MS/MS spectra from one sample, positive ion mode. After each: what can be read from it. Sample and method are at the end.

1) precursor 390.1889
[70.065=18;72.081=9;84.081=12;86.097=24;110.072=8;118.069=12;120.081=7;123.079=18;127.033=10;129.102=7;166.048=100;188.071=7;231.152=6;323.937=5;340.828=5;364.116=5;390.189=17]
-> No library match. No formula scored well. By mass alone: 129.102 C6H13N2O+, 120.081 C8H10N+, 110.072 C5H8N3+, 86.097 C5H12N+, 84.081 C5H10N+, 72.081 C4H10N+, 70.065 C4H8N+. Often a marker: 86.097 (leucine or isoleucine immonium), 70.065 (proline immonium); isomers are possible. RT 3.2 min.

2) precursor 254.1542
[71.032=3;91.054=10 "C7H7+";115.055=5 "C9H7+";124.076=5 "C7H10NO+";142.065=7 "C10H8N+";149.132=5 "C11H17+";154.050=10;176.107=7 "C11H14NO+";197.071=8;198.129=6 "C14H16N+";209.132=8 "C16H17+";211.131=5;216.065=8;222.069=5;226.159=7 "C16H20N+";254.153=100 "precursor"]
-> Tentative composition C17H20NO+. RT 3.3 min.

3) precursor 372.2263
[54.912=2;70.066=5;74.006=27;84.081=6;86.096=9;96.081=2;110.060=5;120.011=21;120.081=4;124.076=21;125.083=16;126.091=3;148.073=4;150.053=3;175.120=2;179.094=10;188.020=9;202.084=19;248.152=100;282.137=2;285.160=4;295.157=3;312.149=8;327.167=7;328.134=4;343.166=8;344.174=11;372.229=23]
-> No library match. No formula scored well. By mass alone: 124.076 C7H10NO+, 86.096 C5H12N+, 84.081 C5H10N+, 70.066 C4H8N+. RT 3.3 min.

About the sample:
Source given for the study: environmental samples
Acquired on: Q Exactive
Method: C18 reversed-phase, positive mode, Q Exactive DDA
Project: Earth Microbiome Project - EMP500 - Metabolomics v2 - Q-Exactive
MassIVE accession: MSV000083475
